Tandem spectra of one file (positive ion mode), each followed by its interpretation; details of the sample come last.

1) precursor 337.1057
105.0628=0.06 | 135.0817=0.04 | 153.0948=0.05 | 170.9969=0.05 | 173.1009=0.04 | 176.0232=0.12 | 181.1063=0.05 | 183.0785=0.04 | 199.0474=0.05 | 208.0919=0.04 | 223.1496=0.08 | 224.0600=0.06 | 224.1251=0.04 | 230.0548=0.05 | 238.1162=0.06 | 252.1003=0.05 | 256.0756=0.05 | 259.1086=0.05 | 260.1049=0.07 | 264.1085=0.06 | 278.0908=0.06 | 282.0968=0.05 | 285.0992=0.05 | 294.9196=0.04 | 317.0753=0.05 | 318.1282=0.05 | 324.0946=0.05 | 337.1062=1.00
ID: Tentative composition C18H18NaO5+. This ion alone may not settle the call. Retention 5.0 min.

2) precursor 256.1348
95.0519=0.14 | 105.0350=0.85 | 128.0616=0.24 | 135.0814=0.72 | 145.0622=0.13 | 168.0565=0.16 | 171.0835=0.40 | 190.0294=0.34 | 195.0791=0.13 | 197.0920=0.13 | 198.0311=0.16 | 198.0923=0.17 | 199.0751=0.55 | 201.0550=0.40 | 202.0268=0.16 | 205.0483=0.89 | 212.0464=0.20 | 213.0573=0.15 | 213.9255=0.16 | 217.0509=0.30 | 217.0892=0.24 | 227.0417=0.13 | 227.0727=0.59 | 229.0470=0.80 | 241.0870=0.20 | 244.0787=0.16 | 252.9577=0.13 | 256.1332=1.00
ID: The ion is C16H18NO2+. This scan alone may not settle the call. Much of the strong signal is not assigned to this ion. Retention 4.7 min.

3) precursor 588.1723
134.0584=0.10 | 151.0797=0.07 | 185.0824=0.07 <C9H13O4+> | 198.0883=0.08 | 252.0577=0.07 | 272.0551=0.11 <C14H10NO5+> | 272.0909=0.06 <C15H14NO4+> | 286.0715=0.10 <C15H12NO5+> | 310.0764=0.09 <C10H16NO10+> | 319.1991=0.09 | 320.1250=0.21 | 320.2100=0.06 | 325.0955=0.07 | 331.1411=0.06 <C15H23O8+> | 336.8630=0.06 | 340.0572=0.06 | 340.1170=1.00 | 341.1214=0.24 | 360.9407=0.06 | 361.3835=0.06 | 416.8625=0.07 | 513.1529=0.08 | 534.1287=0.06 <C24H24NO13+ (C4H6 lost)> | 545.1256=0.06 | 552.2318=0.06 | 585.3513=0.07 | 585.7158=0.06 | 588.1676=0.92 <precursor>
ID: Ion C28H30NO13+, likely [M+H]+ of C28H29NO13; structure open. This scan alone may not settle the call. Confidence 0.79. Retention 5.0 min.

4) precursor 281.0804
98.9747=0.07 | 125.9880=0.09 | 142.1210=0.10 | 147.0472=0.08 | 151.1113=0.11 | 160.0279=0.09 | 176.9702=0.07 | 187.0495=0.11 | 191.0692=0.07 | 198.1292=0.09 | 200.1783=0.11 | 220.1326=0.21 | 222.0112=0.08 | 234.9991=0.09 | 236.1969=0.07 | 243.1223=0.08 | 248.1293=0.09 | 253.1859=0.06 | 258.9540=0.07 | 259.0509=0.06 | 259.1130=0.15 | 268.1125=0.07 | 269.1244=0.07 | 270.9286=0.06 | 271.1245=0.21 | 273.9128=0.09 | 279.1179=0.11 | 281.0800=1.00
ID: The ion is C15H14NaO4+. This ion alone may not settle the call. Retention 5.0 min.

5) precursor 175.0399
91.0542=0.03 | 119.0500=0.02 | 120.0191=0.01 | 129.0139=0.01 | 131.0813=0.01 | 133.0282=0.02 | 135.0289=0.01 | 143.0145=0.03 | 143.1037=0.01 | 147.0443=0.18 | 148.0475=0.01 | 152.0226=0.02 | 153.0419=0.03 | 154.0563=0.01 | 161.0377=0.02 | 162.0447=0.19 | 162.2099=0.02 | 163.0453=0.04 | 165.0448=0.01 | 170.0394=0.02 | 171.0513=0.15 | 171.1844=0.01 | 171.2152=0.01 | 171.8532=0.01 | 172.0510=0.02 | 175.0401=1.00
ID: Tentative composition C10H7O3+. Retention 4.8 min.

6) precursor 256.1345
105.0339=0.70 <C7H5O+> | 105.0695=0.08 <C8H9+> | 106.0362=0.06 | 128.0609=0.04 | 135.0815=0.99 <C9H11O+> | 136.0830=0.11 | 162.0289=0.05 | 171.0860=0.04 | 189.0557=0.13 | 190.0273=0.13 | 199.0790=0.23 | 201.0539=0.07 | 205.0508=0.37 | 217.0512=0.09 | 217.0856=0.04 | 227.0701=0.14 | 229.0510=0.17 | 256.1345=1.00 <precursor>
ID: The ion is C16H18NO2+. This scan alone may not settle the call. Confidence 0.95. Retention 4.7 min.

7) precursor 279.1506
105.0302=0.13 | 133.1059=0.10 | 143.0730=0.10 | 144.0804=1.00 <C10H10N+> | 145.0877=0.22 | 148.0288=0.08 | 149.0223=0.16 | 168.9885=0.08 | 169.9309=0.13 | 177.1134=0.12 | 180.0800=0.10 <C13H10N+ (C5H9NO lost)> | 188.1185=0.07 | 200.9891=0.10 | 205.1195=0.06 | 211.0749=0.07 | 213.0157=0.25 | 213.9226=0.12 | 218.0735=0.09 | 228.8949=0.07 | 230.9248=0.06 | 237.1074=0.07 | 254.9523=0.08 | 258.0045=0.08 | 262.1473=0.11 | 266.0656=0.08 | 275.0737=0.10 | 277.0706=0.07 | 277.1839=0.07
ID: Ion C18H19N2O+, likely [M+H]+ of C18H18N2O; structure open. This scan alone may not settle the call. Confidence 0.78. Retention 5.0 min.

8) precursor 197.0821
119.0469=0.03 | 133.0654=0.04 <C9H9O+ (CH2O2 + H2O lost)> | 136.0515=0.03 | 137.0611=0.02 <C8H9O2+ (C2H4O2 lost)> | 149.0249=0.02 <C8H5O3+ (C2H8O lost)> | 151.0752=0.15 <C9H11O2+ (CH2O2 lost)> | 155.0718=0.06 <C8H11O3+ (C2H2O lost)> | 167.0351=0.02 <C8H7O4+ (C2H6 lost)> | 170.0437=0.02 | 171.0505=0.05 | 174.9743=0.06 | 176.0156=0.02 | 179.0708=0.41 <C10H11O3+ (H2O lost)> | 180.0723=0.02 | 191.0558=0.02 | 197.0811=1.00 <precursor>
ID: Tentatively Xanthoxylin, COc1cc(O)c(C(C)=O)c(OC)c1 (C10H12O4, [M+H]+). Likely class: Organooxygen compounds. Confidence 0.62. Retention 4.9 min.
Structure candidates for C10H12O4 [M+H]+, most likely first: Xanthoxylin, COc1cc(O)c(C(C)=O)c(OC)c1 0.62; Ebracteolata cpd B, COc1cc(O)c(C)c(O)c1C(C)=O 0.05; COc1cc(O)c(C(C)=O)c(O)c1C 0.05; 2',6'-Dimethoxy-4'-hydroxyacetophenone, COc1cc(O)cc(OC)c1C(C)=O 0.03; not listed 0.25

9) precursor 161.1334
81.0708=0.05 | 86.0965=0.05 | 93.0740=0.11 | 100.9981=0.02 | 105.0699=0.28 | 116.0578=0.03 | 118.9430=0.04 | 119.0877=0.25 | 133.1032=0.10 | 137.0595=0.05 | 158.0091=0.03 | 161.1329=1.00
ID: Mass differences fit C2H4 to 133.1032, C3H6 to 119.0877. Low-mass fragments fit 81.0708 C6H9+. No formula scored well. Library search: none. Retention 5.0 min.

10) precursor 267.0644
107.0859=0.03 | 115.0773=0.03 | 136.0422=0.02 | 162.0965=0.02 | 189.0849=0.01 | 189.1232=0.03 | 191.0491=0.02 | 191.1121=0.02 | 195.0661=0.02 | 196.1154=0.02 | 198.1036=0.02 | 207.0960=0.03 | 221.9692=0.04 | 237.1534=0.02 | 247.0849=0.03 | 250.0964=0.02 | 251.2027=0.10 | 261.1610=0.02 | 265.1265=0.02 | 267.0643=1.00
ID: Tentative composition C14H12NaO4+. This ion alone may not settle the call. Retention 4.6 min.

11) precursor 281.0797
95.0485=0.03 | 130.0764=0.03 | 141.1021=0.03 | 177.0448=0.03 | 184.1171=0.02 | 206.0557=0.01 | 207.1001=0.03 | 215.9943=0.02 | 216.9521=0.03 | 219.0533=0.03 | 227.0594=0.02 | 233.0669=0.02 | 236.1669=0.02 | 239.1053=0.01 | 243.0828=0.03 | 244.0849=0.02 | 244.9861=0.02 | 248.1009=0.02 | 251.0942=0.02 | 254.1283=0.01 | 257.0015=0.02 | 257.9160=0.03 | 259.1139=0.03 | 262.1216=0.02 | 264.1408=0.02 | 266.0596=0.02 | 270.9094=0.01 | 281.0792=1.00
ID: The ion is C15H14NaO4+. This ion alone may not settle the call. Retention 5.1 min.

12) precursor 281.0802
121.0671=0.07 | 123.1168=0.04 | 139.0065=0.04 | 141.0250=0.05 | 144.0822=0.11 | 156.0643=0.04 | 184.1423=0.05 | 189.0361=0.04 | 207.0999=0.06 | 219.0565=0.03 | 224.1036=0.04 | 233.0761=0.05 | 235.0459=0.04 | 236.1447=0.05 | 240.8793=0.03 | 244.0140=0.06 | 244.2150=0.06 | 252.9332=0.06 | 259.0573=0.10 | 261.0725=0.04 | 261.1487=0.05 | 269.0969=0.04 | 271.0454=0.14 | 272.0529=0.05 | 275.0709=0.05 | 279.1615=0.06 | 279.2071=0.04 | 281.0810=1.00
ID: Tentative composition C15H14NaO4+. This ion alone may not settle the call. Retention 4.9 min.

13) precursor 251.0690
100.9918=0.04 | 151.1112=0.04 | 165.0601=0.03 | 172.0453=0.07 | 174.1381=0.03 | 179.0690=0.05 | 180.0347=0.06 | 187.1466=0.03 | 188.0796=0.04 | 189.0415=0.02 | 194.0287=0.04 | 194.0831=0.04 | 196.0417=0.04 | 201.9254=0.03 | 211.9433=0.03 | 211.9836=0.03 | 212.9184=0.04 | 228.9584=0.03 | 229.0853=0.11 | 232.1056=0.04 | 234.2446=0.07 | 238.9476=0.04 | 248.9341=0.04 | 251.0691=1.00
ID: Tentative composition C14H12NaO3+. This ion alone may not settle the call. Retention 4.7 min.

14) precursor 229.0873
129.1057=0.01 | 131.0540=0.03 | 141.0271=0.01 | 145.0659=0.02 <C10H9O+ (C4H4O2 lost)> | 147.0475=0.03 | 155.0586=0.01 | 155.0834=0.02 | 159.0163=0.01 | 163.0233=0.01 | 167.0910=0.01 | 173.0569=0.02 | 174.9844=0.01 | 175.0404=0.13 <C10H7O3+ (C4H6 lost)> | 176.0448=0.03 | 185.0441=0.02 | 185.0597=0.02 <C12H9O2+ (C2H4O lost)> | 185.0915=0.02 | 187.0372=0.04 | 187.0819=0.03 | 200.0535=0.02 | 201.0552=0.03 <C12H9O3+ (C2H4 lost)> | 211.0776=0.05 <C14H11O2+ (H2O lost)> | 213.0559=0.08 <C13H9O3+ (CH4 lost)> | 213.1534=0.01 | 214.0620=0.08 | 224.2854=0.01 | 227.0745=0.02 | 229.0864=1.00 <precursor>
ID: The ion is C14H13O3+. This scan alone may not settle the call. Confidence 0.95. Retention 5.0 min.
Structure candidates, most likely first: Marmesin, CC(C)(O)C1Cc2cc3ccc(=O)oc3cc2O1 as [M+H-H2O]+ 0.23; Seselin, CC1(C)C=Cc2c(ccc3ccc(=O)oc23)O1 as [M+H]+ 0.14; not listed 0.63

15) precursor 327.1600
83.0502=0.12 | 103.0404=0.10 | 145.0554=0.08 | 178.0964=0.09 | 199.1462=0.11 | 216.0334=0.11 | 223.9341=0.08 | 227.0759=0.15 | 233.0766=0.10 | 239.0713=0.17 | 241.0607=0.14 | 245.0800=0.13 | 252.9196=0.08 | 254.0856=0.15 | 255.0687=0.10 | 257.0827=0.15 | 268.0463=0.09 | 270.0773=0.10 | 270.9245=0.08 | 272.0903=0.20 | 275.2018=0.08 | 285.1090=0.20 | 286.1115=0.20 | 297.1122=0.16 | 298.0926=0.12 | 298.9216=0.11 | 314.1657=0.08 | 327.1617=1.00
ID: Tentative composition C20H23O4+. This scan alone may not settle the call. Retention 5.0 min.

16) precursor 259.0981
115.0517=0.02 | 143.0498=0.02 <C10H7O+> | 158.0737=0.02 | 160.0520=0.03 | 161.0571=0.03 | 171.0814=0.05 <C12H11O+ (C3H4O3 lost)> | 185.0605=0.03 <C12H9O2+ (C3H6O2 lost)> | 187.0277=0.02 | 189.0574=0.06 | 189.0919=0.02 <C12H13O2+ (C3H2O2 lost)> | 190.0619=0.03 | 201.0531=0.04 | 203.0794=0.02 | 205.0502=0.15 <C11H9O4+ (C4H6 lost)> | 213.0484=0.02 | 215.0733=0.04 | 217.0491=0.07 <C12H9O4+ (C3H6 lost)> | 217.0916=0.03 | 227.0678=0.05 | 229.0493=0.33 <C13H9O4+ (C2H6 lost)> | 230.0594=0.06 | 231.1074=0.04 | 234.9422=0.03 | 241.0816=0.03 | 243.0587=0.02 | 245.0895=0.02 | 257.1366=0.02 | 259.0966=1.00 <precursor>
ID: Ion C15H15O4+, likely [M+H]+ of C15H14O4; structure open. Confidence 0.70. Retention 4.6 min.

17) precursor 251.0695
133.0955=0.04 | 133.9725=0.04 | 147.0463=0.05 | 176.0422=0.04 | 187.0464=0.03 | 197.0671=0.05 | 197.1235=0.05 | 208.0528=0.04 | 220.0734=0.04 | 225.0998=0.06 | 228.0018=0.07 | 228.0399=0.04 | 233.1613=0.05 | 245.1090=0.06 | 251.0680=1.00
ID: The ion is C14H12NaO3+. This ion alone may not settle the call. Retention 4.7 min.

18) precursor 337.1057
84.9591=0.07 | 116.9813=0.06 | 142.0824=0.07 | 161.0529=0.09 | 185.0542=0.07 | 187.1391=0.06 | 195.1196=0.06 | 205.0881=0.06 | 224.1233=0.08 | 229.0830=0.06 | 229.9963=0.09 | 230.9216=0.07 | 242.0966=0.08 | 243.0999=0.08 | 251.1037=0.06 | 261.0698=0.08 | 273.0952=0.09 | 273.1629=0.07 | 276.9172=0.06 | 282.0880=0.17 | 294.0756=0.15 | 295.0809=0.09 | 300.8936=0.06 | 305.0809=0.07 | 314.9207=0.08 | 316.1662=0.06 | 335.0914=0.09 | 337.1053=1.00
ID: Tentative composition C18H18NaO5+. This ion alone may not settle the call. Retention 5.0 min.

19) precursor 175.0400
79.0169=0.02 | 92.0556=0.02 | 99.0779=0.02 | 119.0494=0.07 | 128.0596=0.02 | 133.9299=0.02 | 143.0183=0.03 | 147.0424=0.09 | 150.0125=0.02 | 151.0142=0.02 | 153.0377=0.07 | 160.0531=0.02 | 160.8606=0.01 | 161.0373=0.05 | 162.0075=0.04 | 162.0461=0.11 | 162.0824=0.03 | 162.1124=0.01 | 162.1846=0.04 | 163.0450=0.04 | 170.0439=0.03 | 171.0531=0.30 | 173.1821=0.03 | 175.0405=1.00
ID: Tentative composition C10H7O3+. This scan alone may not settle the call. Retention 4.8 min.

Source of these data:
Species: Citrus sinensis
Acquired on: maXis 4G
Preparation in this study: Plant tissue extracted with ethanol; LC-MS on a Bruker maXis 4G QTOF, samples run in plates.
Material: Roots
Genotype: rootstock: Swingle
Health: Survivor
Strain: Hamlin
Hlb disease rating: 1
Study: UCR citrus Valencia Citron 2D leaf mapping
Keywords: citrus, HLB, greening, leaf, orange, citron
